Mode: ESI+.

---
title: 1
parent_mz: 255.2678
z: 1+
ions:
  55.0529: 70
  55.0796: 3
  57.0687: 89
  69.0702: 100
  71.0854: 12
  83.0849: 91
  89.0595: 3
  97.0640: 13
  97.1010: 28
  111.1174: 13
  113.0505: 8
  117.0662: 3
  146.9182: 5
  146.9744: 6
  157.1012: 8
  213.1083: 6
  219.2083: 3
No confident formula. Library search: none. It comes off at 17.5 min.

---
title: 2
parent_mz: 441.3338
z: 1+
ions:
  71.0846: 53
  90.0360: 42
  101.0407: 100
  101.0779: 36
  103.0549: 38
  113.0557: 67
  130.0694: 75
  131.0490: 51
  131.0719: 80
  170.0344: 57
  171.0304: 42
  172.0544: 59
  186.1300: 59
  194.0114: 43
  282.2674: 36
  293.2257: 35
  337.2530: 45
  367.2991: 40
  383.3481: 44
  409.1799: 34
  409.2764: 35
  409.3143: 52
No confident formula. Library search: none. It comes off at 17.6 min.

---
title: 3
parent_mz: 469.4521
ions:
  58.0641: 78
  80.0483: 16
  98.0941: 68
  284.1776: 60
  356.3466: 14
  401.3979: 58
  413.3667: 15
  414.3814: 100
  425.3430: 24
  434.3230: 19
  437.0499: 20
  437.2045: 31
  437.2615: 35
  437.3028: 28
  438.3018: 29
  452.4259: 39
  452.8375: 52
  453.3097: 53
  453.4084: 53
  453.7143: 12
Neutral losses: NH3 to 452.4259. No confident formula. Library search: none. It comes off at 17.6 min.

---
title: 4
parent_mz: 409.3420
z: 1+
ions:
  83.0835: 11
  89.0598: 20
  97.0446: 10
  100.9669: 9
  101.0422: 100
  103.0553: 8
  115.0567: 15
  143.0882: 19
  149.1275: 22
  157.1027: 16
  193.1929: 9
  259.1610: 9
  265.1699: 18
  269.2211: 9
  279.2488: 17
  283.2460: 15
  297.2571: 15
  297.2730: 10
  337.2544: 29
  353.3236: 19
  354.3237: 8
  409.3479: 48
No confident formula. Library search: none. It comes off at 17.5 min.

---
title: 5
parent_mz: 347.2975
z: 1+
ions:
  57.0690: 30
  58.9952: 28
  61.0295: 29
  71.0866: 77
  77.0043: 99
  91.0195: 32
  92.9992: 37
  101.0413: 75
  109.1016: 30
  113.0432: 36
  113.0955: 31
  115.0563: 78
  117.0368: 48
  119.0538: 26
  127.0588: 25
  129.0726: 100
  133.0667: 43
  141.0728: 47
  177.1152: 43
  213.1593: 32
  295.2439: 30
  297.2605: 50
No confident formula. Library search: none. It comes off at 17.5 min.

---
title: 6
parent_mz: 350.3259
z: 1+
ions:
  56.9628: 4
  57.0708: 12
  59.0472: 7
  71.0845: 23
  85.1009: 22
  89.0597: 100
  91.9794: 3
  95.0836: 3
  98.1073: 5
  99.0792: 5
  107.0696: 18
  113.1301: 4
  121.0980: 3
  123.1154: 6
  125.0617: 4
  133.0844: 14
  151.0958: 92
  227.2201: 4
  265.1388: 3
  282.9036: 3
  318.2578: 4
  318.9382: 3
[M+NH4]+ of C19H40O4; a weak lead is 2-[2-(2-tridecoxyethoxy)ethoxy]ethanol, CCCCCCCCCCCCCOCCOCCOCCO or something close to it. Likely class: Organooxygen compounds. It comes off at 17.6 min.
Ranked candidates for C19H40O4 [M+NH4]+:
  2-[2-(2-tridecoxyethoxy)ethoxy]ethanol, CCCCCCCCCCCCCOCCOCCOCCO 0.56
  2-[2-[2-(11-methyldodecoxy)ethoxy]ethoxy]ethanol, CC(C)CCCCCCCCCCOCCOCCOCCO 0.07
  none of these 0.37
Peak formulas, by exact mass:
  57.0708 C4H9+
  71.0845 C5H11+
  85.1009 C6H13+
  107.0696 C4H11O3+
  151.0958 C6H15O4+ loss of C13H29N

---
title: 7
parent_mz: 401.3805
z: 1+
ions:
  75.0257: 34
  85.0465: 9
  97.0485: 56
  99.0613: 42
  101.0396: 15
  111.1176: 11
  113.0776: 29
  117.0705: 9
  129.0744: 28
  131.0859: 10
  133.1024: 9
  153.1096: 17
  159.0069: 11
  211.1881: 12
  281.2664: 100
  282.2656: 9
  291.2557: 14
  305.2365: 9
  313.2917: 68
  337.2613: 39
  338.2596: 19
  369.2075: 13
No confident formula. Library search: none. It comes off at 17.6 min.

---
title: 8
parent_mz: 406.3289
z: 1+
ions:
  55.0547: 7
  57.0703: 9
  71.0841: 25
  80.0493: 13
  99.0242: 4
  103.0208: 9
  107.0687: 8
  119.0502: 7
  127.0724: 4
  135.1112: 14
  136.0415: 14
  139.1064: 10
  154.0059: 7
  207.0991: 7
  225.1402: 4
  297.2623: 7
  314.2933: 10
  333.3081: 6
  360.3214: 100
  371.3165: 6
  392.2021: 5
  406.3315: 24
Neutral losses: CH2O2 to 360.3214. Tentative formulas, best first: C20H44N3O5+, score 0.09. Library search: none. It comes off at 17.6 min.

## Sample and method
Mass spectrometer: 6545 Q-TOF LC/MS
Run type: blank
Data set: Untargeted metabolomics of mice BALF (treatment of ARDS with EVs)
